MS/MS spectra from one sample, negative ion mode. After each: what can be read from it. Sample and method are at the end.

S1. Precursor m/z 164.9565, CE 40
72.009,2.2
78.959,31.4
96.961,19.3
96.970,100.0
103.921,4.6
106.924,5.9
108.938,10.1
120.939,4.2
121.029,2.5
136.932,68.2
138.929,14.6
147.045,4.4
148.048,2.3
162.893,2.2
Reads as inorganic or metal-containing ion. This scan alone may not settle the call. Estimated probability 0.78. The spectrum may be mixed. Eluted at 0.1 min.

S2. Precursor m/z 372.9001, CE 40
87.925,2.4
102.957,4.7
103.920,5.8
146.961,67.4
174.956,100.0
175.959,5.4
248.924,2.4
Reads as inorganic or metal-containing ion. Estimated probability 0.80. Eluted at 0.1 min.

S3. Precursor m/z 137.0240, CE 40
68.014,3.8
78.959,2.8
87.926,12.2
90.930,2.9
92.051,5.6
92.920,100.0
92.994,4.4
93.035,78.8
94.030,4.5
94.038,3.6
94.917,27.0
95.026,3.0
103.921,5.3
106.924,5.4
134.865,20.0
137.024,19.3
Likely formula C7H6O3 ([M-H]-, ion C7H5O3-). The spectrum may be mixed. Eluted at 0.2 min.

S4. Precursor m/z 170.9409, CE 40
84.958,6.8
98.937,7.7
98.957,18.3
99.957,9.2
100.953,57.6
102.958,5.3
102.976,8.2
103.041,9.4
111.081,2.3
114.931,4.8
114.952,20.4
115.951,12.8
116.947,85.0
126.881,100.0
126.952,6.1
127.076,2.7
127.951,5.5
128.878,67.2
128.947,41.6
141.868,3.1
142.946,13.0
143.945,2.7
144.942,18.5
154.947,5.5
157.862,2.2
Reads as inorganic or metal-containing ion. Estimated probability 0.80. The spectrum may be mixed. Eluted at 0.2 min.

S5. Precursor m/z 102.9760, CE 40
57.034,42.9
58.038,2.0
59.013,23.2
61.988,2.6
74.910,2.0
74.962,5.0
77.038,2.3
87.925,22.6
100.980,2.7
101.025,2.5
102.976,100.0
Unassigned. The spectrum may be mixed. Eluted at 0.2 min.

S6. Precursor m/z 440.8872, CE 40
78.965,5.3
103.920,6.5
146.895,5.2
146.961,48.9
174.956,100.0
Reads as inorganic or metal-containing ion. Estimated probability 0.65. Eluted at 0.2 min.

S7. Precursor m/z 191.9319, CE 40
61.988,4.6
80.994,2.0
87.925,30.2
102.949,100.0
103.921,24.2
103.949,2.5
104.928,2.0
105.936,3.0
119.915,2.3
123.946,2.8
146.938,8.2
Reads as inorganic or metal-containing ion. Estimated probability 0.80. The spectrum may be mixed. Eluted at 0.2 min.

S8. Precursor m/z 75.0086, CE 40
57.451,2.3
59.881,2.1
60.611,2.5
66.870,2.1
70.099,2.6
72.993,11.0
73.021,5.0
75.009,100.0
Composition C2H3O3-; not identified further. Eluted at 0.2 min.

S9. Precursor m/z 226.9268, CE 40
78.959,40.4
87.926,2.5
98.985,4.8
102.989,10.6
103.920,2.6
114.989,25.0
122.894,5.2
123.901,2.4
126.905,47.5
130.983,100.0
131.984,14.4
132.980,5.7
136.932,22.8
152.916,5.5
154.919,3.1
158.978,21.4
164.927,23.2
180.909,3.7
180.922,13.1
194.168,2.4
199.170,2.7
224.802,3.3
Reads as inorganic or metal-containing ion. Estimated probability 0.80. The spectrum may be mixed. Eluted at 0.2 min.

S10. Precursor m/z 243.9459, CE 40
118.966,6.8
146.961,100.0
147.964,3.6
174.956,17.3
Reads as inorganic or metal-containing ion. Estimated probability 0.80. Eluted at 0.2 min.

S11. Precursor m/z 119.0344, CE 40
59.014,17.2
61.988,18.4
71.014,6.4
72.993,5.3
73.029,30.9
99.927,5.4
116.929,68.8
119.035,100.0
Mass differences fit CH2O2 to 73.029, C2H4O2 to 59.014. Eluted at 0.2 min.

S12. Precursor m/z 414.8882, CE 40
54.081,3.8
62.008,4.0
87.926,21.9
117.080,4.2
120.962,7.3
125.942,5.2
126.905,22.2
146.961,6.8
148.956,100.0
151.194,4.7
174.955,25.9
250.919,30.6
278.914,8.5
Reads as inorganic or metal-containing ion. Estimated probability 0.65. Eluted at 0.2 min.

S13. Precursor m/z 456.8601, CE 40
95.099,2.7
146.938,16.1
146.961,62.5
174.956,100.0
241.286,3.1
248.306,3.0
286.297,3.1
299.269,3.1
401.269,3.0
Reads as inorganic or metal-containing ion. Estimated probability 0.80. Eluted at 0.2 min.

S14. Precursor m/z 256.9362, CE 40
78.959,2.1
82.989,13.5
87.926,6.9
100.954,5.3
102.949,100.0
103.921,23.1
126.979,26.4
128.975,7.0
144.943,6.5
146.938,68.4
Reads as inorganic or metal-containing ion. Estimated probability 0.80. Eluted at 0.3 min.

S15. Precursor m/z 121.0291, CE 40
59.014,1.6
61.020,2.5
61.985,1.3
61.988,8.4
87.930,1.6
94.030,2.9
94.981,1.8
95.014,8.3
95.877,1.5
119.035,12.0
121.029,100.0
Composition C7H5O2-; not identified further. Eluted at 0.3 min.

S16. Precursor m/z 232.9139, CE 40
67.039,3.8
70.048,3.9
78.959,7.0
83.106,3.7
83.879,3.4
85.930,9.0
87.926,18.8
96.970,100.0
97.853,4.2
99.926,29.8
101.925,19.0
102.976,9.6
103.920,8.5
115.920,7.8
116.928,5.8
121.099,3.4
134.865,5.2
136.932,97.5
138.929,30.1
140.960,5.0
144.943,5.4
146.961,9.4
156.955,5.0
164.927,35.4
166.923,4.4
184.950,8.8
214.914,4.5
Reads as inorganic or metal-containing ion. Estimated probability 0.80. The spectrum may be mixed. Eluted at 0.4 min.

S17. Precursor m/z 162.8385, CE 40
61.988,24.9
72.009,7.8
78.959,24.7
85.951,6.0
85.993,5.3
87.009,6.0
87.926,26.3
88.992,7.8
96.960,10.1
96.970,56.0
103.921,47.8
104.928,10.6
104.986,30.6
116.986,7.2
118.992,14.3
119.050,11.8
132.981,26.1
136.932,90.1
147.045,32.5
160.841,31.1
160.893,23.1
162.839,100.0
Reads as inorganic or metal-containing ion. Estimated probability 0.80. Eluted at 0.4 min.

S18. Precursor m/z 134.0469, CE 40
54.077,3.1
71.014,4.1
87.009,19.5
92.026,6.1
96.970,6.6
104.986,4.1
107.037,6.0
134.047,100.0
Mass differences fit HCN to 107.037. Eluted at 0.4 min.

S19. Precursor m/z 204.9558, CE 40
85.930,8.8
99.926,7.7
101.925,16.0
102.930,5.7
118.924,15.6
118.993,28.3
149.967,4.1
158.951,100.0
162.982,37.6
Reads as inorganic or metal-containing ion. Estimated probability 0.80. Eluted at 0.4 min.

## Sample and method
Organism: Caenorhabditis elegans
Preparation in this study: Pooled samples resuspended in 120 uL water; HSS T3 UPLC, water/acetonitrile with 0.1% formic acid gradient; Q Exactive Orbitrap, positive and negative, 70-1000 m/z, data-dependent MS/MS.
Run details: treatment: heat shock; fraction: 4.5-5 min; method: negative mode; fractionation: fraction 4.5-5 min
Data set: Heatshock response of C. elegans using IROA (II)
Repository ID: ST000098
